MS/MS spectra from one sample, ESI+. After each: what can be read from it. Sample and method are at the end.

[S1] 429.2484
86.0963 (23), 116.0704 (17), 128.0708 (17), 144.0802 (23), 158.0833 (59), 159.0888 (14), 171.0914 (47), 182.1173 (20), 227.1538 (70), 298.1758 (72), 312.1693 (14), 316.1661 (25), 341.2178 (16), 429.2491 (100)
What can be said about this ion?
Ion C23H33N4O4+, likely [M+H]+ of C23H32N4O4; structure open. (p = 0.82). Eluted at 6.0 min.

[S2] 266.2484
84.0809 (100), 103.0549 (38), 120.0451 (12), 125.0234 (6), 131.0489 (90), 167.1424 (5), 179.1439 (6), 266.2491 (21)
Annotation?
Low-mass fragments fit 84.0809 C5H10N+. Eluted at 8.6 min.

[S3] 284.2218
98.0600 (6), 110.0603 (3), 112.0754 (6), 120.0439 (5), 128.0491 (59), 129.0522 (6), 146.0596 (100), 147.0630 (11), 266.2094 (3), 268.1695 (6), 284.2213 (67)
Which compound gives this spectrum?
Tentative composition C16H30NO3+. This ion alone may not settle the call. Eluted at 6.9 min.

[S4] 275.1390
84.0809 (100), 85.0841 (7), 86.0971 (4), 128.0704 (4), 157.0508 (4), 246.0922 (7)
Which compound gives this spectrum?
Tentative composition C15H19N2O3+. (p = 0.73). Eluted at 3.6 min.

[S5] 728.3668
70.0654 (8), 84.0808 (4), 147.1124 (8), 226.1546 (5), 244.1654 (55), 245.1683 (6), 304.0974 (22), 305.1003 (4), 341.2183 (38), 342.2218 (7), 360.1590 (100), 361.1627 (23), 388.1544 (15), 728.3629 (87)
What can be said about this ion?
Low-mass fragments fit 147.1124 C6H15N2O2+, 70.0654 C4H8N+. Eluted at 7.8 min.

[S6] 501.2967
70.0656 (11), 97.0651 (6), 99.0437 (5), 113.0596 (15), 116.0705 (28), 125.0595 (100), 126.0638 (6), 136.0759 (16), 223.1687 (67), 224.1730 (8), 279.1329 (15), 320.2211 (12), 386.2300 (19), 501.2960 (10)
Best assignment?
Low-mass fragments fit 136.0759 C8H10NO+, 116.0705 C5H10NO2+, 113.0596 C6H9O2+, 97.0651 C6H9O+, 70.0656 C4H8N+. Eluted at 10.2 min.

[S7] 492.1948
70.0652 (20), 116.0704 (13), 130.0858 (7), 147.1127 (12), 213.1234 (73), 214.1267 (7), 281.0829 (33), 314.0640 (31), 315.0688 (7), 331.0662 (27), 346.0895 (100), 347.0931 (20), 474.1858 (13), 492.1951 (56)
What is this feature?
Precursor loses H2O to 474.1858. Low-mass fragments fit 147.1127 C6H15N2O2+, 116.0704 C5H10NO2+, 70.0652 C4H8N+. Candidate ion formulas, none certain: C27H30N3O4S+ 0.60; C21H31N3NaO9+ 0.13. Top candidate: [M+H]+ of C27H29N3O4S. Eluted at 5.5 min.

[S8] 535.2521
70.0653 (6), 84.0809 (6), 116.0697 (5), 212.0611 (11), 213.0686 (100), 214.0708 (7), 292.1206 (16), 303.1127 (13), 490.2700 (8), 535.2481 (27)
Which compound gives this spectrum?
Low-mass fragments fit 84.0809 C5H10N+, 70.0653 C4H8N+. Eluted at 7.4 min.

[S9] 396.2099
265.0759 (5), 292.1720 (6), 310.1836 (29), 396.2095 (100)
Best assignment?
Tentative composition C19H36NNaO2PS+. A better scan would help confirm this. Eluted at 6.3 min.

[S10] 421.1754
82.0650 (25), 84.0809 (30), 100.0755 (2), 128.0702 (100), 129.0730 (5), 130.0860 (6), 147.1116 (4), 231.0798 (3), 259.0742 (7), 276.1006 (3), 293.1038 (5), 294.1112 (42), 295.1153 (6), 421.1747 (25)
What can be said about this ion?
Candidate ion formulas, none certain: C24H25N2O5+ 0.79; C16H29N4O7S+ 0.08. Top candidate: [M+H]+ of C24H24N2O5. Assuming C24H25N2O5+: assigned ions: 294.1112 C18H16NO3+, 259.0742 C18H11O2+, 130.0860 C6H12NO2+, 128.0702 C6H10NO2+, 84.0809 C5H10N+, 82.0650 C5H8N+. Eluted at 6.3 min.

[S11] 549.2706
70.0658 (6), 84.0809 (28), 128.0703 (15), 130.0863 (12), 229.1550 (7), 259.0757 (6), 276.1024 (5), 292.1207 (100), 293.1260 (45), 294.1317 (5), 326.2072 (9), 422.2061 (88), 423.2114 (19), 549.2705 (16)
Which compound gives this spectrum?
Low-mass fragments fit 130.0863 C6H12NO2+, 84.0809 C5H10N+, 70.0658 C4H8N+. Eluted at 4.2 min.

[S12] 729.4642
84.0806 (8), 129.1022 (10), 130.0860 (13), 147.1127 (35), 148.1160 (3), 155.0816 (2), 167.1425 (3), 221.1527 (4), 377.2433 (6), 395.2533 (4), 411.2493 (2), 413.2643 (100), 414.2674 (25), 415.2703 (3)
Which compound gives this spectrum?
Low-mass fragments fit 147.1127 C6H15N2O2+, 129.1022 C6H13N2O+, 84.0806 C5H10N+. Eluted at 6.7 min.

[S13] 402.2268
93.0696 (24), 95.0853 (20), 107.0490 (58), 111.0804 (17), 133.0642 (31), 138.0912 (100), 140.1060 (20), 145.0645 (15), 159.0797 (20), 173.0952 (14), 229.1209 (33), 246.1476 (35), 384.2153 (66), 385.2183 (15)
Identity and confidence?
Precursor loses H2O to 384.2153. Assigned ions: 384.2153 C23H30NO4+, 138.0912 C8H12NO+, 107.0490 C7H7O+. Ion C23H32NO5+, likely [M+H]+ of C23H31NO5; structure open. (p = 0.83). Eluted at 6.4 min.

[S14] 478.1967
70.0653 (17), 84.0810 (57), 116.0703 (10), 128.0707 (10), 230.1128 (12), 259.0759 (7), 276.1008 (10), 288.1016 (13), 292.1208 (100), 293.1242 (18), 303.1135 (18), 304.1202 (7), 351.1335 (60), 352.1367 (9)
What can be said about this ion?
Low-mass fragments fit 128.0707 C6H10NO2+, 116.0703 C5H10NO2+, 84.0810 C5H10N+, 70.0653 C4H8N+. Candidate ion formulas, none certain: C26H28N3O6+ 0.36. Eluted at 5.1 min.

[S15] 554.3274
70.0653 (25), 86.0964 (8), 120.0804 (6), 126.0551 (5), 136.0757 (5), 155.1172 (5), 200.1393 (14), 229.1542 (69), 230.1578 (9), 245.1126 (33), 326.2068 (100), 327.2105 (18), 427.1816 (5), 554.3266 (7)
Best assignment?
Low-mass fragments fit 136.0757 C8H10NO+, 126.0551 C6H8NO2+, 120.0804 C8H10N+, 86.0964 C5H12N+, 70.0653 C4H8N+. Eluted at 4.2 min.

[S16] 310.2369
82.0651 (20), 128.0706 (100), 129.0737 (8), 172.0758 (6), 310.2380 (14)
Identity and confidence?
Fragments: 128.0706 C6H10NO2+, 82.0651 C5H8N+. Tentative composition C18H32NO3+. (p = 0.76). Eluted at 7.9 min.

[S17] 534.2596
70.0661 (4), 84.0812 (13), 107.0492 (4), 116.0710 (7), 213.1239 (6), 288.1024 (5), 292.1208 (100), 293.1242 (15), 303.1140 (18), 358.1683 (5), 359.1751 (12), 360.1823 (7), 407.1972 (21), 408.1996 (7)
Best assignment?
Low-mass fragments fit 116.0710 C5H10NO2+, 84.0812 C5H10N+. Eluted at 7.1 min.

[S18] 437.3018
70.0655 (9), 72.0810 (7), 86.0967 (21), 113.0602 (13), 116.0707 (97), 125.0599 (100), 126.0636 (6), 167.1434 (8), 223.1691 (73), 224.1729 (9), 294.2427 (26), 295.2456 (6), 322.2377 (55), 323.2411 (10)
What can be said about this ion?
Low-mass fragments fit 167.1434 C11H19O+, 125.0599 C7H9O2+, 116.0707 C5H10NO2+, 113.0602 C6H9O2+, 86.0967 C5H12N+, 72.0810 C4H10N+, 70.0655 C4H8N+. Candidate ion formulas, none certain: C24H41N2O5+ 0.35. Eluted at 10.8 min.

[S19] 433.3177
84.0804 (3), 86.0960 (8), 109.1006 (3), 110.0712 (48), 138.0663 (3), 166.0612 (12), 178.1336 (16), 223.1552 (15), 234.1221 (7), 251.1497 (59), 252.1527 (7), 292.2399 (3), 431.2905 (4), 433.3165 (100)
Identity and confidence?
Tentative composition C24H41N4O3+. (p = 0.79). Eluted at 7.3 min.

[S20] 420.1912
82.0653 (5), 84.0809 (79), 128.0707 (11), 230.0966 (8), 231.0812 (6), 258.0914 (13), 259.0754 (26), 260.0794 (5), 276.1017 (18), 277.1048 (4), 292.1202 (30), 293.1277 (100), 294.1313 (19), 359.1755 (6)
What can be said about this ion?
Ion C24H26N3O4+, likely [M+H]+ of C24H25N3O4; structure open. Class: Naphthalenes. (p = 0.89). Eluted at 5.0 min.

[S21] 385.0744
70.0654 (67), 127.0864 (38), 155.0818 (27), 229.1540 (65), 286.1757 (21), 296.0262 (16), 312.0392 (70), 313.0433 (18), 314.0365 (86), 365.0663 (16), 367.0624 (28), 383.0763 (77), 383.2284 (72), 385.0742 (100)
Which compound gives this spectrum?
Tentative composition C14H21Cl2N2O6+. The selected precursor is its M+2 isotope peak. (p = 0.68). Eluted at 1.6 min.

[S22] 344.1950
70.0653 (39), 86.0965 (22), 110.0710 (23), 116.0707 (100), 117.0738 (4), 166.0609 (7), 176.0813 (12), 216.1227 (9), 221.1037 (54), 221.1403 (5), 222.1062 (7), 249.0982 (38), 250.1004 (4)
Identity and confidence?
Low-mass fragments fit 116.0707 C5H10NO2+, 110.0710 C5H8N3+, 86.0965 C5H12N+, 70.0653 C4H8N+. Eluted at 5.2 min.

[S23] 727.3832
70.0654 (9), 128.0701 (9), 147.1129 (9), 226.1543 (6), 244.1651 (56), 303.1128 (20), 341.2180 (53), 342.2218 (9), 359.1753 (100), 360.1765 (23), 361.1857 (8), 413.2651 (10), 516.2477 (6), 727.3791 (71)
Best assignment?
Low-mass fragments fit 147.1129 C6H15N2O2+, 70.0654 C4H8N+. Eluted at 7.1 min.

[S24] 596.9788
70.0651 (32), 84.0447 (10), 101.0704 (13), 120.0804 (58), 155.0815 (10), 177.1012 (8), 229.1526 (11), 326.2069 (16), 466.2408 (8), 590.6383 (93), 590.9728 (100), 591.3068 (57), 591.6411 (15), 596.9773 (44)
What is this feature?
Low-mass fragments fit 155.0815 C7H11N2O2+, 120.0804 C8H10N+, 101.0704 C4H9N2O+, 84.0447 C4H6NO+, 70.0651 C4H8N+. Eluted at 5.0 min.

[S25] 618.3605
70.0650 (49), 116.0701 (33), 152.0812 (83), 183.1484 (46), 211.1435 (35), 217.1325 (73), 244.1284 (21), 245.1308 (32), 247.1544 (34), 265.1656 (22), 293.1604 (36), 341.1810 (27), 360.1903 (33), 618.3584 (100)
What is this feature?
Low-mass fragments fit 152.0812 C7H10N3O+, 116.0701 C5H10NO2+, 70.0650 C4H8N+. Eluted at 4.8 min.

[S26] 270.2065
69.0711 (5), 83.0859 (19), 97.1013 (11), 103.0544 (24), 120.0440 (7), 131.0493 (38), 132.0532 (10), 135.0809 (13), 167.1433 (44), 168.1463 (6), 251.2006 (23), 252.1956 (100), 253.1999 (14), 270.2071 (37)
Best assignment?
Precursor loses H2O to 252.1956. Ion C15H28NO3+, likely [M+H]+ of C15H27NO3; structure open. (p = 0.71). Eluted at 8.6 min.

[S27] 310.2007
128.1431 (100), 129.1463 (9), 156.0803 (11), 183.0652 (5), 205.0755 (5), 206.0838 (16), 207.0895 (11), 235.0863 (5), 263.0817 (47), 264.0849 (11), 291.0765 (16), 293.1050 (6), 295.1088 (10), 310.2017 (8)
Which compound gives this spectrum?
Tentative composition C17H28NO4+. (p = 0.72). Eluted at 6.0 min.

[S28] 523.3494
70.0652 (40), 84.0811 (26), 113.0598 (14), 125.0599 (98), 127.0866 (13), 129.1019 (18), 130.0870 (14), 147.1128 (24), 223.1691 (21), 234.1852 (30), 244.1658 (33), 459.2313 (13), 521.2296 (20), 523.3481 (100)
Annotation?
Low-mass fragments fit 147.1128 C6H15N2O2+, 130.0870 C6H12NO2+, 127.0866 C6H11N2O+, 125.0599 C7H9O2+, 113.0598 C6H9O2+, 84.0811 C5H10N+, 70.0652 C4H8N+. Candidate ion formulas, none certain: C27H47N4O6+ 0.21. Eluted at 7.9 min.

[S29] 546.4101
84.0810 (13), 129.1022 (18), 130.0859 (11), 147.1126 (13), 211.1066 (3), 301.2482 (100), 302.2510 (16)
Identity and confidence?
Low-mass fragments fit 147.1126 C6H15N2O2+, 129.1022 C6H13N2O+, 84.0810 C5H10N+. Eluted at 6.7 min.

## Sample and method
Sample origin: Burkholderia
Mass spectrometer: impact
Strain: Burkholderia multivorans CF-1
Medium: LB
Extract: solid-phase extraction
Time: 48 h
Dataset: Burkholderia trimethoprim LB
Accession: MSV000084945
